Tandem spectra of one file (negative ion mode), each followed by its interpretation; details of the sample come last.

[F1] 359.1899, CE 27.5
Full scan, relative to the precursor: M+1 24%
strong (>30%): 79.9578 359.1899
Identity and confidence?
Formula candidates: C18H31O5S- (score 0.08, explains 73%). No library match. Eluted at 96 s.

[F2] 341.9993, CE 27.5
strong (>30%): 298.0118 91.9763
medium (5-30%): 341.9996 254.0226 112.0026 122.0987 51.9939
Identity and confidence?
Mass differences fit CO2 to 298.0118. Fragments with one fitting formula: 122.0987 C8H12N-. No formula scored well. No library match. Eluted at 135 s.

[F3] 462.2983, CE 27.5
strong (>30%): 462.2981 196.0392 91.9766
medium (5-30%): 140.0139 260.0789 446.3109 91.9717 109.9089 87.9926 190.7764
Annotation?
A weak lead: LPE O-18:2, C23H46NO6P, [M-H]-. Eluted at 231 s.

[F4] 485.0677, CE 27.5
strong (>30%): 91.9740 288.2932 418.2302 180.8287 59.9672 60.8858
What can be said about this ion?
Likely inorganic or metal-containing ion. Confidence 0.65. Eluted at 233 s.

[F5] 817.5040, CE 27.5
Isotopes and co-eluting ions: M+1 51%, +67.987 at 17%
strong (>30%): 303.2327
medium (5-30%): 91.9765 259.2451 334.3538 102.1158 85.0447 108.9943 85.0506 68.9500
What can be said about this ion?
Tentative composition C46H74O10P-. Eluted at 387 s.
Peak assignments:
- 259.2451: C19H31-
- 303.2327: C20H31O2-

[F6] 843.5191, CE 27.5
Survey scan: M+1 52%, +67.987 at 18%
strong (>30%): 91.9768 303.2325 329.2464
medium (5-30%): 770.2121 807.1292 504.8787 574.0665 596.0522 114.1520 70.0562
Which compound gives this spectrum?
Likely formula C48H77O10P ([M-H]-, ion C48H76O10P-). Eluted at 418 s.

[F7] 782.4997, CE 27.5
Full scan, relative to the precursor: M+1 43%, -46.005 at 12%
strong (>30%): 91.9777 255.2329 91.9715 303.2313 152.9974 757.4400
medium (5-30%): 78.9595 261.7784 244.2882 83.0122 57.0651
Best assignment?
Tentative composition C42H73NO10P-. Much of the strong signal is not assigned to this ion. Eluted at 495 s.

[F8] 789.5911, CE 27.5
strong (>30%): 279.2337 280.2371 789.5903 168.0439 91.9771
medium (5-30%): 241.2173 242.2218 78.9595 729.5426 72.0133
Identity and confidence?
Tentative composition C46H82N2O6P-. This ion alone may not settle the call. Confidence 0.57. The spectrum may be mixed. Eluted at 505 s.
Peak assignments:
- 78.9595: O3P-
- 168.0439: C4H11NO4P-
- 241.2173: C15H29O2-
- 279.2337: C18H31O2-
- 729.5426: C43H74N2O5P- (C3H8O lost)
- 789.5903: precursor

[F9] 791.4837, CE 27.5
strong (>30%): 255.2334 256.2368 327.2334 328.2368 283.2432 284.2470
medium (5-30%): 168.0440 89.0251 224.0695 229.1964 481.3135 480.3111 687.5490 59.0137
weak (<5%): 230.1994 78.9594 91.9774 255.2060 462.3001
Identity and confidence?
Fragments with one fitting formula: 89.0251 C3H5O3-, 59.0137 C2H3O2-. No formula scored well. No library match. The spectrum may be mixed. Eluted at 508 s.

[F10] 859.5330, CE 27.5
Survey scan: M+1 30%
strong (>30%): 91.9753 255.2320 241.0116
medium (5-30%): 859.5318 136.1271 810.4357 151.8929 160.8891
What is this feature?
Likely formula C45H81O13P ([M-H]-, ion C45H80O13P-). Confidence 0.72. Eluted at 519 s.
Peak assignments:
- 241.0116: C6H10O8P-
- 255.2320: C16H31O2-
- 859.5318: precursor

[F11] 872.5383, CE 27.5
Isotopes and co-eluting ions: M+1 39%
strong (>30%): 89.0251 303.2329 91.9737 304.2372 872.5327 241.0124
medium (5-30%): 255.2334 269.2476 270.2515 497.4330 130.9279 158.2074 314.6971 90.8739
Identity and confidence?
Probably PI 37:4, C46H81O13P, as [M-H]-. What was isolated is the M+1 isotope of that ion. Confidence 0.86. Eluted at 529 s.

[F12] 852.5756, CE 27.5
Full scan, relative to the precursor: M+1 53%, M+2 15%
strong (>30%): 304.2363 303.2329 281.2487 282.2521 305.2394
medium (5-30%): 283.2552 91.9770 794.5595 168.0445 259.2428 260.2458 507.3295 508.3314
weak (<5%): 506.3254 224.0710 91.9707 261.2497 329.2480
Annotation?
The ion is C47H83NO10P-. Eluted at 536 s.

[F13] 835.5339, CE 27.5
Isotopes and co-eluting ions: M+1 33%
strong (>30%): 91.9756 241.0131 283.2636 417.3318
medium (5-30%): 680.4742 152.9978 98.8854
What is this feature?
Probably PI 34:1, C43H81O13P, as [M-H]-. Confidence 0.80. Eluted at 571 s.
Peak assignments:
- 283.2636: C18H35O2-

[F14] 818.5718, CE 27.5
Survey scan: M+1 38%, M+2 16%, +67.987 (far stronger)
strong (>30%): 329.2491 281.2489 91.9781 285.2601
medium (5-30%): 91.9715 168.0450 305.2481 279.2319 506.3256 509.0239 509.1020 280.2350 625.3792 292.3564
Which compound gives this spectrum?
Likely formula C47H82NO8P ([M-H]-, ion C47H81NO8P-). Confidence 0.93. Eluted at 582 s.
Chance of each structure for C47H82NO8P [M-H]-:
- CCCCCC=CCC=CCC=CCC=CCC=CCCC(=O)OC(COC(=O)CCCCCCCC=CCCCCCCCC)COP(=O)(O)OCCN(C)C (0.30)
- CCCCCC=CCC=CCC=CCC=CCC=CCCC(=O)OCC(COP(=O)(O)OCCN(C)C)OC(=O)CCCCCCCC=CCCCCCCCC (0.11)
- none of these (0.59)
Peak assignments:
- 279.2319: C18H31O2-
- 281.2489: C18H33O2-
- 285.2601: C21H33-
- 305.2481: C20H33O2-
- 329.2491: C22H33O2-
- 506.3256: C25H49NO7P-

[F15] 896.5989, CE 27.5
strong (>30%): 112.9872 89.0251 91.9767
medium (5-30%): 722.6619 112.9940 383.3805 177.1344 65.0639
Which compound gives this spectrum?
Tentative composition C49H87NO11P-. This ion alone may not settle the call. Confidence 0.65. The spectrum may be mixed. Eluted at 582 s.
Peak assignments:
- 89.0251: C3H5O3-
- 112.9872: C4HO4-

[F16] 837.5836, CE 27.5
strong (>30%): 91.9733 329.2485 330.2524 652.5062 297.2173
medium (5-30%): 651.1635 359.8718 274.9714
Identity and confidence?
Tentative composition C47H83NO9P-. What was isolated is the M+1 isotope of that ion. Eluted at 626 s.

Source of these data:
Species: Mus musculus
Instrument: Thermo Q Exactive Orbitrap
Sample metadata: medium: high-fat diet; material: blood plasma; treatment: vehicle; sample source: Plasma; diet: HFD; chromatography: Reversed phase; Thermo Acclaim C30 (150 x 2.1mm,3um)
Title: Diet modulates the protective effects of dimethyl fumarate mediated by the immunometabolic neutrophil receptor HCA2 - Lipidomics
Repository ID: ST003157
